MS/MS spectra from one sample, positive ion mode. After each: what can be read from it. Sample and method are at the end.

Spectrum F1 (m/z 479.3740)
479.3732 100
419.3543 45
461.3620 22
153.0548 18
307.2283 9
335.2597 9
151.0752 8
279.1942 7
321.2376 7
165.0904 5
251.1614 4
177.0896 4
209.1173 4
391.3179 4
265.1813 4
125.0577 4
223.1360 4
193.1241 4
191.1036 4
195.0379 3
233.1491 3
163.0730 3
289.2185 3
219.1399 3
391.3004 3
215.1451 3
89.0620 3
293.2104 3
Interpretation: Ion C29H51O5+, likely [M+H]+ of C29H50O5; structure open. Confidence 0.82. tR 4.3 min.
Assigned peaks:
  479.3732 C29H51O5+ (precursor)
  461.3620 C29H49O4+ (H2O lost)
  419.3543 C27H47O3+ (C2H4O2 lost)
  391.3004 C28H39O+ (CH12O4 lost)
  335.2597 C21H35O3+
  307.2283 C19H31O3+
  293.2104 C18H29O3+
  289.2185 C19H29O2+
  265.1813 C16H25O3+
  209.1173 C12H17O3+
  165.0904 C10H13O2+
  153.0548 C8H9O3+
  151.0752 C9H11O2+

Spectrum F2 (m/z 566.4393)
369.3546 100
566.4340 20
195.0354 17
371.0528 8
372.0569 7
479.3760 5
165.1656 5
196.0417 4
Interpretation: [M+NH4]+ of C33H56O6; a weak lead is cholesteryl galactoside, CC(C)CCCC(C)C1CCC2C3CC=C4CC(OC5OC(CO)C(O)C(O)C5O)CCC4(C)C3CCC12C or something close to it. Likely class: Steroids and steroid derivatives. This scan alone may not settle the call. Confidence 0.60. tR 4.3 min.
Assigned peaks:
  479.3760 C29H51O5+ (C4H9NO lost)
  369.3546 C27H45+
Structure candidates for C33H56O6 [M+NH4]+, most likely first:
  cholesteryl galactoside, CC(C)CCCC(C)C1CCC2C3CC=C4CC(OC5OC(CO)C(O)C(O)C5O)CCC4(C)C3CCC12C: 0.60
  other: 0.40

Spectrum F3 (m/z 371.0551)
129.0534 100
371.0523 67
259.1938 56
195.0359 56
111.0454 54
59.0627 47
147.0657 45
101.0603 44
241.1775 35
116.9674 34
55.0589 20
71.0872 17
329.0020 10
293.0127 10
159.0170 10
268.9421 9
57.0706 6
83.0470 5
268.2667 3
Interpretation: Low-mass fragments fit 101.0603 C5H9O2+, 57.0706 C4H9+. tR 4.3 min.

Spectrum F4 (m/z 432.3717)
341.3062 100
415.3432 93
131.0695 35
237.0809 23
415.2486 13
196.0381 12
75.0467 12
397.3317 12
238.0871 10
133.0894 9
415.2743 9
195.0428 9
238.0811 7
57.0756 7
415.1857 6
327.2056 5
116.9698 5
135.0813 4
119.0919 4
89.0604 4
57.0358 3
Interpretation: Best ion formula, uncertain: C24H50NO5+. tR 4.3 min.
Assigned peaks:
  415.3432 C24H47O5+ (NH3 lost)
  397.3317 C24H45O4+ (H2O + NH3 lost)
  341.3062 C21H41O3+ (C3H9NO2 lost)
  135.0813 C9H11O+

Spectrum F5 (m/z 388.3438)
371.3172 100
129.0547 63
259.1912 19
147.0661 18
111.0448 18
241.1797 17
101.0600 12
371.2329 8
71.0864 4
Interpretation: [M+NH4]+ of C22H42O4, probably Di(2-ethylhexyl) adipate, CCCCC(CC)COC(=O)CCCCC(=O)OCC(CC)CCCC. Likely class: Fatty Acyls. Confidence 0.85. tR 4.3 min.
Assigned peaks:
  371.3172 C22H43O4+ (NH3 lost)
  259.1912 C14H27O4+
  147.0661 C6H11O4+
  129.0547 C6H9O3+
  111.0448 C6H7O2+
  101.0600 C5H9O2+
Structure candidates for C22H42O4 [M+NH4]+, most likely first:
  Di(2-ethylhexyl) adipate, CCCCC(CC)COC(=O)CCCCC(=O)OCC(CC)CCCC: 0.85
  Dioctyl adipate, CCCCCCCCOC(=O)CCCCC(=O)OCCCCCCCC: 0.07
  other: 0.08

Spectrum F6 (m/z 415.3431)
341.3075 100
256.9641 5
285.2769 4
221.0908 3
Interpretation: Tentative formulas, best first: C24H47O5+ (33% of fragment height). tR 4.4 min.

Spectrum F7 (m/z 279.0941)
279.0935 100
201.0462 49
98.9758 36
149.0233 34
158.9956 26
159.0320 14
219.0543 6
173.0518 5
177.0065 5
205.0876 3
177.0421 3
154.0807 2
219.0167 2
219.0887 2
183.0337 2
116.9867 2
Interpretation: Triphenylphosphine oxide, O=P(c1ccccc1)(c1ccccc1)c1ccccc1 or a close isomer (C18H15OP, [M+H]+). tR 4.4 min.

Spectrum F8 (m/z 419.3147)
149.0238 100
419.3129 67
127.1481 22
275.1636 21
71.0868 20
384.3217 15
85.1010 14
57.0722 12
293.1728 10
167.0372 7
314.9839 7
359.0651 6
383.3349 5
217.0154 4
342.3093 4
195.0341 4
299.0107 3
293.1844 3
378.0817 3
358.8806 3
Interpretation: Low-mass fragments fit 127.1481 C9H19+, 85.1010 C6H13+. Tentative formulas, best first: C26H43O4+ (37% of fragment height). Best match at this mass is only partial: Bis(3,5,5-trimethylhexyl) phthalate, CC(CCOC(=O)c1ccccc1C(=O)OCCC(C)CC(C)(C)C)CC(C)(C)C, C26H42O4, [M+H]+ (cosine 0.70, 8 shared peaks). tR 4.5 min.

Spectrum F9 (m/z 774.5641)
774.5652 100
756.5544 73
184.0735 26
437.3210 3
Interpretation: Probably PC 34:2;O, C42H80NO9P, as [M+H]+. Confidence 0.75. tR 4.5 min.
Assigned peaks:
  774.5652 C42H81NO9P+ (precursor)
  756.5544 C42H79NO8P+ (H2O lost)
  437.3210 C26H46O3P+
  184.0735 C5H15NO4P+

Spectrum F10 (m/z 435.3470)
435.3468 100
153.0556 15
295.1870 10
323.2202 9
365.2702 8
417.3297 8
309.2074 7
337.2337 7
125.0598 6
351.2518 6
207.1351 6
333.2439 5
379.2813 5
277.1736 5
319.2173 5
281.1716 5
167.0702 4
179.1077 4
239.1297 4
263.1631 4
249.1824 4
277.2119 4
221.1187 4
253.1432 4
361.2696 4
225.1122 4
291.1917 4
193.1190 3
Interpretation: Best ion formula, uncertain: C27H47O4+. This scan alone may not settle the call. tR 4.6 min.

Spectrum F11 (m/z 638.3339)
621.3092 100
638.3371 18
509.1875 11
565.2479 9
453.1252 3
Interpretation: Best ion formula, uncertain: C33H54NO7P2+. Confidence 0.59. tR 4.7 min.
Assigned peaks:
  638.3371 C33H54NO7P2+ (precursor)
  621.3092 C33H51O7P2+ (NH3 lost)
  565.2479 C29H43O7P2+ (C4H11N lost)
  509.1875 C25H35O7P2+
Structure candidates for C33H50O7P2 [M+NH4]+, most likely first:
  CC(C)(C)c1ccc(OP2OCC3(CO2)COP(=O)(Oc2ccc(C(C)(C)C)cc2C(C)(C)C)OC3)c(C(C)(C)C)c1: 0.39
  other: 0.61

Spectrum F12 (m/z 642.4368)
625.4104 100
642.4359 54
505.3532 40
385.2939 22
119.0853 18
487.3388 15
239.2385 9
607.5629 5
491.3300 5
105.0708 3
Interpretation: Precursor loses NH3 to 625.4104. Low-mass fragments fit 119.0853 C9H11+. tR 4.7 min.

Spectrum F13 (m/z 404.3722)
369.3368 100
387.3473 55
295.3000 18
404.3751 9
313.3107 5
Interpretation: Tentatively the lipid MG 20:0 (C23H46O4, [M+NH4]+). Confidence 0.52. tR 4.8 min.
Assigned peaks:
  404.3751 C23H50NO4+ (precursor)
  387.3473 C23H47O4+ (NH3 lost)
  369.3368 C23H45O3+ (H2O + NH3 lost)
  313.3107 C20H41O2+ (C3H9NO2 lost)
  295.3000 C20H39O+

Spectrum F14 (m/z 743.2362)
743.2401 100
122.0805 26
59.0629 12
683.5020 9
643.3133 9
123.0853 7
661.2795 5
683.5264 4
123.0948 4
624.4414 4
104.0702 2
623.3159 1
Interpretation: Low-mass fragments fit 122.0805 C4H12NO3+, 104.0702 C4H10NO2+. tR 4.8 min.

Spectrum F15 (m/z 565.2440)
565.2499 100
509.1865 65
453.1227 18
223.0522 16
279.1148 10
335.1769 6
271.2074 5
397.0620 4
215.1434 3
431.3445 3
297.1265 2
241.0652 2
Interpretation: Best ion formula, uncertain: C29H43O7P2+. Confidence 0.58. tR 4.8 min.
Assigned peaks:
  565.2499 C29H43O7P2+ (precursor)
  509.1865 C25H35O7P2+ (C4H8 lost)
  453.1227 C21H27O7P2+
  397.0620 C17H19O7P2+
  279.1148 C15H20O3P+
  271.2074 C19H27O+
  223.0522 C11H12O3P+
  215.1434 C15H19O+

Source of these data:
Organism: Homo sapiens
Sample metadata: method: positive mode QTOF; clinical group: bipolar disorder (type I); material: fasted plasma
Data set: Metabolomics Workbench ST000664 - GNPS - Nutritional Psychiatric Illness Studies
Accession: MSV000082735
